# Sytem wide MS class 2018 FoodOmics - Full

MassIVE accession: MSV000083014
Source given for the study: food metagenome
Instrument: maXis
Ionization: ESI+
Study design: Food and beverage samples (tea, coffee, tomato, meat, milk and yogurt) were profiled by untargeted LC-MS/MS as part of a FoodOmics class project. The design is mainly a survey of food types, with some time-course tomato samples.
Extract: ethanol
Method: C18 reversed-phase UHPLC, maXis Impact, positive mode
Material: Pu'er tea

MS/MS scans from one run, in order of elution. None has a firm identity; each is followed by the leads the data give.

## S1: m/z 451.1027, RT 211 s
mz=215.0337, I=637, id=C12H7O4+
mz=299.0545, I=9999, id=C16H11O6+
mz=300.0600, I=2023
mz=301.0547, I=317
mz=311.0514, I=304
mz=325.0722, I=910
mz=329.0650, I=3606, id=C17H13O7+
mz=330.0678, I=429
mz=339.0863, I=709, id=C19H15O6+
mz=353.0657, I=1489, id=C19H13O7+
mz=365.0663, I=713, id=C20H13O7+
mz=377.0667, I=354
mz=395.0770, I=881, id=C21H15O8+
mz=413.0852, I=378
mz=451.1011, I=1389, id=C24H19O9+ precursor
Call: Ion formula probably C24H19O9+. (p = 0.55)

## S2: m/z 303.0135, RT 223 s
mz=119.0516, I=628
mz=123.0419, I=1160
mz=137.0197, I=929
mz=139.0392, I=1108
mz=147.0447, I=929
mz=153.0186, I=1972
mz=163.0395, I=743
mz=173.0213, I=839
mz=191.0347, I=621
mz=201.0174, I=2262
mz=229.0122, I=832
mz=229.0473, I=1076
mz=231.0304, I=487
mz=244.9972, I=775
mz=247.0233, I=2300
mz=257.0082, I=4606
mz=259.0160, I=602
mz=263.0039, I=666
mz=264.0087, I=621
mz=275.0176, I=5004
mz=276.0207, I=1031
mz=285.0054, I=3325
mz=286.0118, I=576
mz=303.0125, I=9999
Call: Ion C14H7O8+, likely [M+H]+ of C14H6O8; structure open.

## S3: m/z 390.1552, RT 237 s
mz=123.0447, I=1033, id=C7H7O2+
mz=145.0637, I=556
mz=147.0466, I=599
mz=151.0364, I=570
mz=153.0540, I=5439, id=C8H9O3+
mz=154.0583, I=563
mz=163.0381, I=1910, id=C9H7O3+
mz=165.0539, I=684, id=C9H9O3+
mz=175.0378, I=1161
mz=177.0552, I=9999, id=C10H9O3+
mz=187.0357, I=549
mz=201.0536, I=5688, id=C12H9O3+
mz=202.0585, I=848
mz=205.0507, I=7162
mz=206.0529, I=1119
mz=215.0695, I=663, id=C13H11O3+
mz=219.0659, I=1454, id=C12H11O4+
mz=229.0502, I=5707, id=C13H9O4+
mz=229.0864, I=948, id=C14H13O3+
mz=230.0550, I=1069
mz=231.0623, I=926
mz=237.0741, I=1169
mz=238.0818, I=1226
mz=250.1052, I=2231
mz=257.0822, I=1354
mz=274.1084, I=1446, id=C15H16NO4+
mz=275.0885, I=1348
mz=285.0743, I=870
mz=299.0901, I=677, id=C17H15O5+
mz=303.0848, I=1219
mz=317.1019, I=7870, id=C17H17O6+
mz=318.1071, I=1639
mz=327.0860, I=592, id=C18H15O6+
mz=345.0958, I=3386, id=C18H17O7+
mz=346.1016, I=1126
mz=390.1541, I=2744, id=C20H24NO7+ precursor
Call: Ion formula probably C20H24NO7+. (p = 0.80)

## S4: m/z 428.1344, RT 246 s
mz=123.0433, I=1616, id=C7H7O2+
mz=127.0397, I=522, id=C6H7O3+
mz=139.0381, I=1088, id=C7H7O3+
mz=147.0446, I=1276, id=C9H7O2+
mz=151.0389, I=942, id=C8H7O3+
mz=165.0547, I=1628, id=C9H9O3+
mz=175.0398, I=559, id=C10H7O3+
mz=202.0950, I=571
mz=203.0340, I=9999, id=C11H7O4+
mz=204.0353, I=1367
mz=206.0840, I=839
mz=215.0332, I=2546, id=C12H7O4+
mz=217.0468, I=498
mz=231.0295, I=4946, id=C12H7O5+
mz=232.0326, I=839
mz=233.0433, I=687
mz=245.0429, I=796
mz=248.0909, I=2041, id=C13H14NO4+
mz=257.0397, I=608
mz=273.0372, I=577
mz=276.0855, I=2881, id=C14H14NO5+
mz=303.0858, I=784, id=C16H15O6+
mz=337.0642, I=887
mz=338.0751, I=547
mz=355.0793, I=2272
mz=356.0847, I=553
mz=425.0811, I=711
mz=426.0921, I=462
mz=428.1333, I=468, id=C22H22NO8+ precursor
Call: Ion C22H22NO8+, likely [M+H]+ of C22H21NO8; structure open. (p = 0.89)

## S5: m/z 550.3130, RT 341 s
mz=102.0541, I=1056, id=C4H8NO2+
mz=104.1078, I=2776, id=C5H14NO+
mz=184.0735, I=9999, id=C5H15NO4P+
mz=185.0768, I=1877
mz=256.0959, I=1317, id=C15H14NO3+
mz=425.2205, I=1174
mz=464.2428, I=3520
Call: Tentatively the lipid LPC 18:3;O2 (C26H48NO9P, [M+H]+). (p = 0.56)

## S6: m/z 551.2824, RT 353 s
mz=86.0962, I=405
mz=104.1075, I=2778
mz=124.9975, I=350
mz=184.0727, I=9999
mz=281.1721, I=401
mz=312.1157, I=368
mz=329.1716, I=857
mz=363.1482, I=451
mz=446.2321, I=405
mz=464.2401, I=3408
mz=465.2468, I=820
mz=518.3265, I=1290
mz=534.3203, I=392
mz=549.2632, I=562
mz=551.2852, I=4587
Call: Fragments with one fitting formula: 104.1075 C5H14NO+.

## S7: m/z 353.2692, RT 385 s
mz=67.0560, I=840
mz=79.0551, I=2273, id=C6H7+
mz=81.0700, I=3361, id=C6H9+
mz=91.0545, I=995, id=C7H7+
mz=93.0699, I=3069, id=C7H9+
mz=95.0854, I=3813, id=C7H11+
mz=96.0879, I=566
mz=105.0702, I=2186, id=C8H9+
mz=107.0854, I=4126, id=C8H11+
mz=108.0881, I=572
mz=109.1014, I=4353, id=C8H13+
mz=117.0699, I=1528, id=C9H9+
mz=119.0860, I=1627, id=C9H11+
mz=121.1010, I=4343, id=C9H13+
mz=123.1165, I=1557, id=C9H15+
mz=131.0861, I=2907, id=C10H11+
mz=133.1015, I=2114, id=C10H13+
mz=135.1167, I=4777, id=C10H15+
mz=136.1199, I=741
mz=137.1315, I=543, id=C10H17+
mz=145.1003, I=2663, id=C11H13+
mz=147.1147, I=1774
mz=149.1325, I=3855, id=C11H17+
mz=159.1173, I=2422, id=C12H15+
mz=161.1318, I=1747, id=C12H17+
mz=163.1490, I=1300, id=C12H19+
mz=173.1318, I=2524, id=C13H17+
mz=175.1492, I=708
mz=177.1630, I=860, id=C13H21+
mz=187.1490, I=1393, id=C14H19+
mz=201.1653, I=691
mz=219.1768, I=569
mz=243.2119, I=1459
mz=261.2202, I=9999
mz=262.2267, I=1677
mz=353.2707, I=748, id=C21H37O4+ precursor
Call: Composition C21H37O4+; not identified further. (p = 1.00)

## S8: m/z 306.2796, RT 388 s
mz=98.0595, I=1102, id=C5H8NO+
mz=112.0802, I=367
mz=140.1029, I=396
mz=306.2783, I=9999, id=C20H36NO+ precursor
Call: Tentatively the lipid FA 16:2 amide of pyrrolidine (C20H35NO, [M+H]+). (p = 0.66)

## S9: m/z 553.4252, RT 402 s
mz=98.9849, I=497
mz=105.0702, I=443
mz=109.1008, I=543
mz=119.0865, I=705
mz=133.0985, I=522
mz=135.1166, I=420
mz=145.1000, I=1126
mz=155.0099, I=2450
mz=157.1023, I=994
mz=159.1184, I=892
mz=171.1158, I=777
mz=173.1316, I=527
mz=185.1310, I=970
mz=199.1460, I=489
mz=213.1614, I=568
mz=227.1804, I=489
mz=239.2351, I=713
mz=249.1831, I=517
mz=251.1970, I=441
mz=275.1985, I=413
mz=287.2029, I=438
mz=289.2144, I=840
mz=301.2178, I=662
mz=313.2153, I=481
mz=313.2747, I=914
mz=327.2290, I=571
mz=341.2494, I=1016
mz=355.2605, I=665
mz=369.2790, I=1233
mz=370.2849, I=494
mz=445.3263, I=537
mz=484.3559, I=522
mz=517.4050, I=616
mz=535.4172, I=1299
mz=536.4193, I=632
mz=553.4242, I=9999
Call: Ion formula probably C36H57O4+. This scan alone may not settle the call.

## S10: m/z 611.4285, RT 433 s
mz=315.1895, I=382
mz=317.2090, I=9999, id=C18H30NaO3+
mz=318.2129, I=2549
mz=319.2238, I=394
mz=463.2276, I=394
mz=475.2086, I=374
mz=538.2508, I=317
mz=549.2586, I=397
mz=555.2699, I=864
mz=579.2568, I=321
mz=609.2695, I=3881
mz=609.3728, I=332
Call: Ion formula probably C36H60NaO6+. (p = 0.72)

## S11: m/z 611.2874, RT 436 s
mz=315.1932, I=209
mz=317.2097, I=3869, id=C18H27N3O2+•
mz=318.2150, I=794
mz=319.2162, I=209
mz=421.2365, I=415, id=C27H33O4+
mz=422.2450, I=139
mz=451.2138, I=176, id=C28H27N4O2+
mz=465.2292, I=812, id=C29H29N4O2+
mz=466.2356, I=385
mz=467.2431, I=129
mz=477.2353, I=134
mz=479.2457, I=235
mz=493.2594, I=121
mz=494.2685, I=542, id=C33H36NO3+
mz=495.2645, I=189, id=C32H35N2O3+
mz=523.2350, I=243, id=C31H31N4O4+
mz=537.2463, I=340
mz=538.2616, I=2593
mz=539.2628, I=834
mz=540.2544, I=201
mz=549.2444, I=160
mz=551.2271, I=214, id=C32H31N4O5+
mz=551.2668, I=457
mz=552.2621, I=268
mz=565.2813, I=701, id=C34H37N4O4+
mz=566.2785, I=332
mz=567.2969, I=2761, id=C34H39N4O4+
mz=568.3006, I=1114
mz=579.2627, I=246
mz=609.2717, I=738
mz=609.3456, I=131
mz=611.2872, I=9999, id=C35H39N4O6+ precursor
Call: Ion formula probably C35H39N4O6+. (p = 0.89).
Structure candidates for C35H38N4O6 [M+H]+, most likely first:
  CCC1c2cc3[nH]c4c(c3C)C(=O)C(C(=O)O)c4c3nc(cc4[nH]c(cc(n2)C1C)c(C(C)=O)c4C)C(C)C3CCC(=O)OC: 0.08
  C=Cc1c(C)c2cc3nc(c(CC(=O)OC)c4nc(cc5[nH]c(cc1[nH]2)c(C)c5CC)C(C)=C4C(=O)O)C(CCC(=O)O)C3C: 0.07
  C=CC1=C(C)C(C=c2[nH]c(=Cc3[nH]c(C=C4NC(=O)C(C)=C4C=C)c(C)c3CCC(=O)OC)c(CCC(=O)OC)c2C)=NC1=O: 0.06
  none of these: 0.79

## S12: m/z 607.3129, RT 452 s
mz=149.0207, I=345
mz=230.9928, I=521
mz=249.0013, I=898
mz=341.0506, I=600, id=C9H18NaO10S+
mz=381.2962, I=9999, id=C21H42NaO4+
mz=382.3059, I=2051
mz=607.3130, I=1549, id=C27H52NaO11S+ precursor
Call: Likely the lipid SQMG 18:0 (C27H52O11S, [M+Na]+). (p = 0.79)

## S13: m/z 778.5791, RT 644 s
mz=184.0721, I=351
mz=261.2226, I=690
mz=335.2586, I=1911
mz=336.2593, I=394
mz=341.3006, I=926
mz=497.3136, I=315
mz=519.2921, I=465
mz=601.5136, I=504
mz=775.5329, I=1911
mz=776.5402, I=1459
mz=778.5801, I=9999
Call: Composition C43H81NNaO9+; not identified further. This ion alone may not settle the call.

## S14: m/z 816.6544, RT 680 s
mz=245.2259, I=903, id=C18H29+
mz=250.2495, I=539
mz=262.2536, I=1846, id=C18H32N+
mz=263.2462, I=494
mz=280.2649, I=3261
mz=281.2682, I=786
mz=298.2774, I=1799
mz=316.2837, I=604, id=C18H38NO3+
mz=356.3514, I=1617, id=C22H46NO2+
mz=600.5724, I=923
mz=618.5758, I=1975, id=C44H74O+•
mz=619.5858, I=851
mz=636.5942, I=9999, id=C40H78NO4+
mz=637.5952, I=5620
mz=638.6014, I=676
mz=639.5997, I=552
mz=654.6057, I=4567, id=C40H80NO5+
mz=655.6101, I=3156
mz=656.6145, I=682
Call: Tentatively the lipid HexCer 40:1;O4 (C46H89NO10, [M+H]+). (p = 0.67)
